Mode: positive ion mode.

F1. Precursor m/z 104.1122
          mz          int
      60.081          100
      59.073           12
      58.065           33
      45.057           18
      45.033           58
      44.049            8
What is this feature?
Not annotated. Retention 21.8 min.

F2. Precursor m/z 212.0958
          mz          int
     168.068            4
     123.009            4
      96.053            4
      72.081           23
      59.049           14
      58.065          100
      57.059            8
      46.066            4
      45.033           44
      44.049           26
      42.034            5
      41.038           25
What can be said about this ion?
[M]+ of C7H18NO4S, probably C[N+](C)(CCO)CCCS(=O)(=O)[O-]. Likely class: Organic sulfonic acids and derivatives. Retention 22.2 min.
Fragment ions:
  41.038: C3H5+
  42.034: C2H4N+
  44.049: C2H6N+
  45.033: C2H5O+
  46.066: C2H8N+
  58.065: C3H8N+ dimethyliminium
  59.049: C3H7O+
  72.081: C4H10N+
  168.068: C5H14NO3S+
Ranked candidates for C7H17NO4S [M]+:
  C[N+](C)(CCO)CCCS(=O)(=O)[O-] (81%)
  something else (19%)

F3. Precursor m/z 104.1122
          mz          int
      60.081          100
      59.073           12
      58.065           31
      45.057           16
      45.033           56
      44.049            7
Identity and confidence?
No confident match or formula. Retention 22.2 min.

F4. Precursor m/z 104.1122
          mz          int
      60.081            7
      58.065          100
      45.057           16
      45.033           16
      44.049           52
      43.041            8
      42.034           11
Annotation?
No annotation. Retention 21.8 min.

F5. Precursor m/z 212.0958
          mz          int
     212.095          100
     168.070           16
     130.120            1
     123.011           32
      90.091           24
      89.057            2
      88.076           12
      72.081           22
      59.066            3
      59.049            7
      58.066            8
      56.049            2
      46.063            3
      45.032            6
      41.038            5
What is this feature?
Ion formula C7H18NO4S+; adduct and structure open. Likely class: Organic sulfonic acids and derivatives. Retention 22.1 min.
Fragment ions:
  41.038: C3H5+
  56.049: C3H6N+
  59.049: C3H7O+
  72.081: C4H10N+
  88.076: C4H10NO+
  90.091: C4H12NO+
  123.011: C3H7O3S+
  168.070: C5H14NO3S+
  212.095: precursor
Ranked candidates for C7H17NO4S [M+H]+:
  C[N+](C)(CCO)CCCS(=O)(=O)[O-] (30%)
  something else (70%)

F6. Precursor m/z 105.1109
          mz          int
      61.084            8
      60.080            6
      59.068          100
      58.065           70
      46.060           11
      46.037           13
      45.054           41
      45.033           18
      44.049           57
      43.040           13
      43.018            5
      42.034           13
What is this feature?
Neutral losses: C2H6O to 59.068, C3H9N to 46.037. Fragments with one fitting formula: 60.080 C3H10N+. Retention 21.9 min.

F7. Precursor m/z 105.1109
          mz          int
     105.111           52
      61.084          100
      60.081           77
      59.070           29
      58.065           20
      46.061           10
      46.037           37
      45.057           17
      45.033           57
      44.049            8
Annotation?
Ion formula C5H14NO+; adduct and structure open. Likely class: Organonitrogen compounds. What was isolated is the M+1 isotope of that ion. Retention 21.9 min.

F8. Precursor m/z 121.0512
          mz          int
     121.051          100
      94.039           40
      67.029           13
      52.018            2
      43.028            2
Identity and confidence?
[M+H]+ of C5H4N4, probably Purine, c1ncc2nc[nH]c2n1. Retention 21.8 min.
Fragment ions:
  52.018: C3H2N+
  67.029: C3H3N2+
  94.039: C4H4N3+
  121.051: precursor
Ranked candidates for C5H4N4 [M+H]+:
  Purine, c1ncc2nc[nH]c2n1 (86%)
  something else (14%)

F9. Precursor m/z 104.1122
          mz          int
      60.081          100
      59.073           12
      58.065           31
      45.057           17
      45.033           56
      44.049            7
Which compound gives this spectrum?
No confident match or formula. Retention 21.7 min.

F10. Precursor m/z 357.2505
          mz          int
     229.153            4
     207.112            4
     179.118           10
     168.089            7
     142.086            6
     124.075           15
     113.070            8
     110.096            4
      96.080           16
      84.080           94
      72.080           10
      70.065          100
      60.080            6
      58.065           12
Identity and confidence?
Tentative composition C17H33N4O4+. The call may need more than this one scan. Retention 22.5 min.
Fragment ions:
  58.065: C3H8N+
  60.080: C3H10N+
  70.065: C4H8N+
  72.080: C4H10N+
  84.080: C5H10N+
  96.080: C6H10N+
  110.096: C7H12N+
  113.070: C5H9N2O+
  124.075: C7H10NO+
  142.086: C7H12NO2+
  179.118: C10H15N2O+

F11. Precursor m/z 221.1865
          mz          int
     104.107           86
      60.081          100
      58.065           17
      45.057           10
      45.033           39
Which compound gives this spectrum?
Tentative composition C10H25N2O3+. Retention 22.0 min.
Fragment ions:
  45.033: C2H5O+
  58.065: C3H8N+
  60.081: C3H10N+
  104.107: C5H14NO+

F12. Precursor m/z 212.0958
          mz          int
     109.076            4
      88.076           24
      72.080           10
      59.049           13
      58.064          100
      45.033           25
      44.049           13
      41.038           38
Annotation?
[M]+ of C7H18NO4S, probably C[N+](C)(CCO)CCCS(=O)(=O)[O-]. Likely class: Organic sulfonic acids and derivatives. Retention 22.1 min.
Fragment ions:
  41.038: C3H5+
  44.049: C2H6N+
  45.033: C2H5O+
  58.064: C3H8N+ dimethyliminium
  59.049: C3H7O+
  72.080: C4H10N+
  88.076: C4H10NO+
Ranked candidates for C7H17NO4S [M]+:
  C[N+](C)(CCO)CCCS(=O)(=O)[O-] (81%)
  something else (19%)

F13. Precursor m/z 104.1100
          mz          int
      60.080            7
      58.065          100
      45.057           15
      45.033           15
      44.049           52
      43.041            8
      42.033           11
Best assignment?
No annotation. Retention 22.5 min.

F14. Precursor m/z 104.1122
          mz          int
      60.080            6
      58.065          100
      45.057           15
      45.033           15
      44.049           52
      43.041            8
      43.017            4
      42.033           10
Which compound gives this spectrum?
Not annotated. Retention 22.3 min.

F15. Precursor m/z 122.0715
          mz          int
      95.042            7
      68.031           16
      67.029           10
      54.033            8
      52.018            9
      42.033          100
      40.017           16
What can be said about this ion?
Tentative composition C6H8N3+. This scan alone may not settle the call. Retention 22.5 min.
Fragment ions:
  42.033: C2H4N+
  52.018: C3H2N+
  54.033: C3H4N+
  67.029: C3H3N2+

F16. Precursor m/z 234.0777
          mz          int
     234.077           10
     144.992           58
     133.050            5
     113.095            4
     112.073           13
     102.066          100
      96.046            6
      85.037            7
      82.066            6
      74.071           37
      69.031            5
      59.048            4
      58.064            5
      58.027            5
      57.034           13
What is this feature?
Tentative composition C7H17NNaO4S+. Retention 21.7 min.

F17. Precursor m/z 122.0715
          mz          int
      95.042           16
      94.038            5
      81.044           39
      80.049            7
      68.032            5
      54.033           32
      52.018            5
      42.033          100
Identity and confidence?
Ion formula C6H8N3+; adduct and structure open. This scan alone may not settle the call. Retention 22.5 min.
Fragment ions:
  42.033: C2H4N+
  52.018: C3H2N+
  54.033: C3H4N+
  80.049: C5H6N+
  81.044: C4H5N2+

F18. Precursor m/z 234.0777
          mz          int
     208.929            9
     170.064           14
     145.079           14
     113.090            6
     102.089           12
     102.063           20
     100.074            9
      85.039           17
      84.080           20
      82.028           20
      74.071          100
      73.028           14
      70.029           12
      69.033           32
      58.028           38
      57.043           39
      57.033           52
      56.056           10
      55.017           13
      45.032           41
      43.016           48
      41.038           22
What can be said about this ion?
Tentatively C[N+](C)(CCO)CCCS(=O)(=O)[O-] (C7H17NO4S, [M+Na]+). Likely class: Organic sulfonic acids and derivatives. This scan alone may not settle the call. Retention 21.7 min.
Fragment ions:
  41.038: C3H5+
  55.017: C3H3O+
  57.033: C3H5O+
  58.028: C2H4NO+
  69.033: C4H5O+
  70.029: C3H4NO+
  73.028: C3H5O2+
  82.028: C4H4NO+
  84.080: C5H10N+
Ranked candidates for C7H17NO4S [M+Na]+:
  C[N+](C)(CCO)CCCS(=O)(=O)[O-] (62%)
  something else (38%)

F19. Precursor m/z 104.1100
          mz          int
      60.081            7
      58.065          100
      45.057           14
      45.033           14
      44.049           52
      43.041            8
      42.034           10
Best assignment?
Not annotated. Retention 21.7 min.

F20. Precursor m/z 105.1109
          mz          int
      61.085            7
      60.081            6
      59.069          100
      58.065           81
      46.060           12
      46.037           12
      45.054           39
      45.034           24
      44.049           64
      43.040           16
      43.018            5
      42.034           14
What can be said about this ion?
Neutral losses: C2H6O to 59.069. Retention 21.9 min.

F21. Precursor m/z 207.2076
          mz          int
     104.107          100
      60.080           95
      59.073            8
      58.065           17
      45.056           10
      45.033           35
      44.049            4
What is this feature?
Tentative composition C10H27N2O2+. Retention 21.8 min.
Fragment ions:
  44.049: C2H6N+
  45.033: C2H5O+
  58.065: C3H8N+
  60.080: C3H10N+
  104.107: C5H14NO+

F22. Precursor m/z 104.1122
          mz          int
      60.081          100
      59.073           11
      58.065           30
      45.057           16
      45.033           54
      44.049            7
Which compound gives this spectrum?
Not annotated. Retention 22.3 min.

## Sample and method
Organism: Mus musculus
Instrument: Agilent 6545 series quadrupole
Preparation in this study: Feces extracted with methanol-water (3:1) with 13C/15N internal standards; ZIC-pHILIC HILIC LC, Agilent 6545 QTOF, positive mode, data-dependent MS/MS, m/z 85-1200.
Sample metadata: material: feces; time: day 14; mouse group: C; strain: C57BL/6
Study: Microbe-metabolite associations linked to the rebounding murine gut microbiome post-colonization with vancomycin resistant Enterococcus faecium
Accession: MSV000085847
